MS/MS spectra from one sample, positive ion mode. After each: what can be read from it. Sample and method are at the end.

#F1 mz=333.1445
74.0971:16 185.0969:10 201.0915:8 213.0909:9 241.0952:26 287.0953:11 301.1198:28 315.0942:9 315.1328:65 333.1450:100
Ion formula probably C17H21N2O5+. Another ion of the same compound would help confirm this. Observed at 131 s.
Peak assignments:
  74.0971 C4H12N+
  185.0969 C13H13O+
  201.0915 C13H13O2+
  213.0909 C14H13O2+
  241.0952 C11H15NO5+•
  301.1198 C16H17N2O4+ (CH4O lost)
  333.1450 C17H21N2O5+ precursor

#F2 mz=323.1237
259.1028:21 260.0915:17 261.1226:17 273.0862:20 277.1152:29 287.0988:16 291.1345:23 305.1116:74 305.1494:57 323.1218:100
No formula scored well. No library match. Observed at 131 s.

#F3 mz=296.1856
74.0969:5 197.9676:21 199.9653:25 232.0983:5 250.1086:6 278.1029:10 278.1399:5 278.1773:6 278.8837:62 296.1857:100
Composition C16H26NO4+; not identified further. This scan alone may not settle the call. Observed at 131 s.

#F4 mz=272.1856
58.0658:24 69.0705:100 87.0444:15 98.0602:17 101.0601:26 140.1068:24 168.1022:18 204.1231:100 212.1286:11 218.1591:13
Ion formula probably C14H26NO4+. Observed at 132 s.
Peak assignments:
  58.0658 C3H8N+
  69.0705 C5H9+
  87.0444 C4H7O2+
  98.0602 C5H8NO+
  101.0601 C5H9O2+
  140.1068 C8H14NO+
  168.1022 C9H14NO2+
  204.1231 C9H18NO4+ (C5H8 lost)
  212.1286 C11H18NO3+ (C3H8O lost)

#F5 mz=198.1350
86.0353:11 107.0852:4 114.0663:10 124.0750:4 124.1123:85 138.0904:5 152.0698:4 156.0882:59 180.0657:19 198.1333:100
Losses from the precursor: C3H6 to 156.0882. Candidate ion formulas, none certain: C8H16N5O+ (score 0.52, explains 79%). If right, neutral C8H15N5O, [M+H]+. Assuming C8H16N5O+: fragments: 156.0882 C5H10N5O+, 114.0663 C4H8N3O+. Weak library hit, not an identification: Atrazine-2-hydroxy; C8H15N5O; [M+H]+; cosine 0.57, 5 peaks. Observed at 133 s.

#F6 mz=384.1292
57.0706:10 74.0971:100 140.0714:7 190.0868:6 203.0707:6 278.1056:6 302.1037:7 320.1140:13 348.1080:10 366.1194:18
Losses from the precursor: H2O to 366.1194, CH2O2 + H2O to 320.1140. Candidate ion formulas, none certain: C17H22NO9+ (score 0.90, explains 55%). If right, neutral C17H21NO9, [M+H]+. Assuming C17H22NO9+: peaks explained: 366.1194 C17H20NO8+, 348.1080 C17H18NO7+, 320.1140 C16H18NO6+, 302.1037 C16H16NO5+, 203.0707 C12H11O3+, 190.0868 C11H12NO2+, 140.0714 C7H10NO2+, 74.0971 C4H12N+, 57.0706 C4H9+. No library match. Observed at 134 s.

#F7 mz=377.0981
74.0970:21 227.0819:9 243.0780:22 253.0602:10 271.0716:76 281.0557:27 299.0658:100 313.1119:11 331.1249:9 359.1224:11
Small ions: 74.0970 C4H12N+. No formula scored well. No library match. Observed at 135 s.

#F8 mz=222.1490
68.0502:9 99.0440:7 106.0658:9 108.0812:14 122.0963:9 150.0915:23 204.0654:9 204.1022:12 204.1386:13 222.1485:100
Composition C13H20NO2+; not identified further. This scan alone may not settle the call. Observed at 136 s.
Peak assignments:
  68.0502 C4H6N+
  99.0440 C5H7O2+
  106.0658 C7H8N+
  108.0812 C7H10N+
  122.0963 C8H12N+
  150.0915 C9H12NO+ (C4H8O lost)
  204.1386 C13H18NO+ (H2O lost)
  222.1485 C13H20NO2+ precursor

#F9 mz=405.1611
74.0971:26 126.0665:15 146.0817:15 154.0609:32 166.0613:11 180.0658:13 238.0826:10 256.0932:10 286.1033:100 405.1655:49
Small ions: 146.0817 C6H12NO3+, 126.0665 C5H8N3O+, 74.0971 C4H12N+. No formula scored well. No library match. Observed at 136 s.

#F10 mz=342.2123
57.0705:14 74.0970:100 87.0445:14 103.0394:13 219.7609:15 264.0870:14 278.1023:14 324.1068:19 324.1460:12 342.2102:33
Ion formula probably C14H32NO8+. Observed at 137 s.
Peak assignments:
  57.0705 C4H9+
  74.0970 C4H12N+
  87.0445 C4H7O2+
  103.0394 C4H7O3+
  342.2102 C14H32NO8+ precursor

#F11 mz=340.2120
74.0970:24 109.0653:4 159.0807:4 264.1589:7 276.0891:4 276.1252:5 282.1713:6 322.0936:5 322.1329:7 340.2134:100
Ion formula probably C18H30NO5+. Observed at 138 s.
Peak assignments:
  74.0970 C4H12N+
  109.0653 C7H9O+
  159.0807 C11H11O+
  282.1713 C15H24NO4+ (C3H6O lost)
  340.2134 C18H30NO5+ precursor

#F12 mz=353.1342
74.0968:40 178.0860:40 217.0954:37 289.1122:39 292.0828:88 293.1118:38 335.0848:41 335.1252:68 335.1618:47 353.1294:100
Losses from the precursor: H2O to 335.1252. Small ions: 74.0968 C4H12N+. No formula scored well. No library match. Observed at 139 s.

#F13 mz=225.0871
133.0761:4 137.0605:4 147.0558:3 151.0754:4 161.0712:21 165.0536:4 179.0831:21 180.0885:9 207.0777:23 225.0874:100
C10H13N2O4+; most likely C10H12N2O4 as [M+H]+. No structure assigned. Observed at 142 s.
Peak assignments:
  133.0761 C8H9N2+ (C2H4O4 lost)
  137.0605 C8H9O2+ (C2H4N2O2 lost)
  147.0558 C8H7N2O+ (C2H6O3 lost)
  151.0754 C9H11O2+ (CH2N2O2 lost)
  161.0712 C9H9N2O+ (CH2O2 + H2O lost)
  207.0777 C10H11N2O3+ (H2O lost)
  225.0874 C10H13N2O4+ precursor

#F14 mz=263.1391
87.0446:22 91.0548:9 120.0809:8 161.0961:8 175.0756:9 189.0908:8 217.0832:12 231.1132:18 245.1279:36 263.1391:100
C14H19N2O3+; most likely C14H18N2O3 as [M+H]+. No structure assigned. Observed at 142 s.
Peak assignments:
  87.0446 C4H7O2+
  91.0548 C7H7+
  120.0809 C8H10N+
  161.0961 C11H13O+
  175.0756 C11H11O2+ (C3H8N2O lost)
  189.0908 C12H13O2+ (C2H6N2O lost)
  231.1132 C13H15N2O2+ (CH4O lost)
  263.1391 C14H19N2O3+ precursor

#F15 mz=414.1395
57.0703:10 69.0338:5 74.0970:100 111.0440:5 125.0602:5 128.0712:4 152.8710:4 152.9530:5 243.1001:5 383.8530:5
Candidate ion formulas, none certain: C18H24NO10+ (score 0.82, explains 63%). Assuming C18H24NO10+: main product ions: 125.0602 C7H9O2+, 111.0440 C6H7O2+, 69.0338 C4H5O+, 57.0703 C4H9+. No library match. Observed at 142 s.

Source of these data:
Source given for the study: environmental samples
MS platform: Q Exactive HF
Preparation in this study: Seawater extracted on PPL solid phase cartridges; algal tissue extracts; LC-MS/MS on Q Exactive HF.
Sample: water position: Mid_water; material: seawater dissolved organic matter; setting: kelp forest site 2; extract: PPL solid phase extraction
Project: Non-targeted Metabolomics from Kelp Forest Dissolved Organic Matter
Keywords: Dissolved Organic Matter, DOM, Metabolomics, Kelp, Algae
